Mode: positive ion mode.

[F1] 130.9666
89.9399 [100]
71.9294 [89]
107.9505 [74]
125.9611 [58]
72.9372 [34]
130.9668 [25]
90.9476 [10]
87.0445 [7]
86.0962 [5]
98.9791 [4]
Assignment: Reads as inorganic or metal-containing ion. Estimated probability 0.80. Retention 2.6 min.

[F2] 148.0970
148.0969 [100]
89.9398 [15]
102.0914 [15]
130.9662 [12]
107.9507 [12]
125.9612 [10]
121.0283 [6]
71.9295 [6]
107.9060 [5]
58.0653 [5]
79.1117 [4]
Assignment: Ion formula C6H14NO3+; adduct and structure open. A better scan would help confirm this. Retention 2.6 min.

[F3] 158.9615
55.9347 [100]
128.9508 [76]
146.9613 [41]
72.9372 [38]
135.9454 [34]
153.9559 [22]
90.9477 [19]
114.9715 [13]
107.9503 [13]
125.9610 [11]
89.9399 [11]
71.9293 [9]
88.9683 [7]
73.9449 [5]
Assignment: Reads as inorganic or metal-containing ion. Estimated probability 0.80. Retention 2.6 min.

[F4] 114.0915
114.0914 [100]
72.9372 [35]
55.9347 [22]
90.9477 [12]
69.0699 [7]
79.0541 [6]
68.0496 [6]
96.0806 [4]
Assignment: C6H12NO+; most likely C6H11NO as [M+H]+. No structure assigned. Retention 2.6 min.

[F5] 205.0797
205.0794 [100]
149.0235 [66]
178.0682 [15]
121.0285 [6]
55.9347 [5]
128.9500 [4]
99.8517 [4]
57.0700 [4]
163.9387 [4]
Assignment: Neutral losses: HCN to 178.0682. Retention 2.6 min.

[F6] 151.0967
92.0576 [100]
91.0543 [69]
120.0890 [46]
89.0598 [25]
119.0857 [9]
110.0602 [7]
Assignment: Ion formula C6H15O4+; adduct and structure open. Much of the strong signal is not assigned to this ion. Retention 2.6 min.

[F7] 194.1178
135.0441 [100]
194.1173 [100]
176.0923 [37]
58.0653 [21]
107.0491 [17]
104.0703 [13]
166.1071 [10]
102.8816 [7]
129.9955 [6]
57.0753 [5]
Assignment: Tentatively (4-carboxyphenyl)methyl-trimethylazanium, C[N+](C)(C)Cc1ccc(C(=O)O)cc1 (C11H16NO2, [M]+). Estimated probability 0.54. Retention 2.6 min.
Peak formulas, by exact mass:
- 58.0653: C3H8N+
- 104.0703: C4H10NO2+
- 107.0491: C7H7O+
- 135.0441: C8H7O2+
- 194.1173: C11H16NO2+ precursor
Structure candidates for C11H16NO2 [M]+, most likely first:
- (4-carboxyphenyl)methyl-trimethylazanium, C[N+](C)(C)Cc1ccc(C(=O)O)cc1 0.54
- (3-carboxyphenyl)methyl-trimethylazanium, C[N+](C)(C)Cc1cccc(C(=O)O)c1 0.06
- something else 0.40

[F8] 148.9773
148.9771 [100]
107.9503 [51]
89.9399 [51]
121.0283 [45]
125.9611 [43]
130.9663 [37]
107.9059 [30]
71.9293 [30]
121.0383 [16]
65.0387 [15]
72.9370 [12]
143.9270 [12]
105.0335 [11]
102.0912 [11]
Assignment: Reads as inorganic or metal-containing ion. Estimated probability 0.80. Retention 2.7 min.

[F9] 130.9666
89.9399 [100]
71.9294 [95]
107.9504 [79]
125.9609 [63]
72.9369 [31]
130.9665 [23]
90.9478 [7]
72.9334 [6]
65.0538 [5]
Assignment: Reads as inorganic or metal-containing ion. Estimated probability 0.80. Retention 2.7 min.

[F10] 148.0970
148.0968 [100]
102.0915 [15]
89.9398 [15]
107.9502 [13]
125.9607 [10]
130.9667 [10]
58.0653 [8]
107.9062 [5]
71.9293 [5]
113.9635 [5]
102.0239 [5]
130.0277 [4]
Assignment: Ion formula C6H14NO3+; adduct and structure open. A better scan would help confirm this. Retention 2.7 min.

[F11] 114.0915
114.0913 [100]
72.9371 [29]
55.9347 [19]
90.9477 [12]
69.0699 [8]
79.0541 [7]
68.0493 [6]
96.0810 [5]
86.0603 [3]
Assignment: C6H12NO+; most likely C6H11NO as [M+H]+. No structure assigned. Retention 2.7 min.

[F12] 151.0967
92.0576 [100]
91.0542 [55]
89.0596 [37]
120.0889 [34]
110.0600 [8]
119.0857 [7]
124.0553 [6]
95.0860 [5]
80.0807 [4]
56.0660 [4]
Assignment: Ion formula C6H15O4+; adduct and structure open. Much of the strong signal is not assigned to this ion. Retention 2.7 min.

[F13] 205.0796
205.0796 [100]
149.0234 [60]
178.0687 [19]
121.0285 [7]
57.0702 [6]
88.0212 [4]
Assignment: Neutral losses: HCN to 178.0687. Retention 2.7 min.

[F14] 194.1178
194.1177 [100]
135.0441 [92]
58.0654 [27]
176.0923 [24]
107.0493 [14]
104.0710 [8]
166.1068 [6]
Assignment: Tentatively (4-carboxyphenyl)methyl-trimethylazanium, C[N+](C)(C)Cc1ccc(C(=O)O)cc1 (C11H16NO2, [M]+). Estimated probability 0.56. Retention 2.7 min.
Peak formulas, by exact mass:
- 58.0654: C3H8N+
- 104.0710: C4H10NO2+
- 107.0493: C7H7O+
- 135.0441: C8H7O2+
- 194.1177: C11H16NO2+ precursor
Structure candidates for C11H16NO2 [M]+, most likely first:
- (4-carboxyphenyl)methyl-trimethylazanium, C[N+](C)(C)Cc1ccc(C(=O)O)cc1 0.56
- (3-carboxyphenyl)methyl-trimethylazanium, C[N+](C)(C)Cc1cccc(C(=O)O)c1 0.06
- something else 0.38

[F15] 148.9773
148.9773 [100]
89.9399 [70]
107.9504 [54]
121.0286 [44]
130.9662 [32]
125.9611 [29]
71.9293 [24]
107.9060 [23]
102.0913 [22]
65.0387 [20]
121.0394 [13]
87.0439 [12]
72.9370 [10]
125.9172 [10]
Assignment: Reads as inorganic or metal-containing ion. Estimated probability 0.80. Retention 2.7 min.

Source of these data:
Source: Homo sapiens
Instrument: Q Exactive
Sample metadata: clinical group: cystic fibrosis; treatment: after Trikafta
Project: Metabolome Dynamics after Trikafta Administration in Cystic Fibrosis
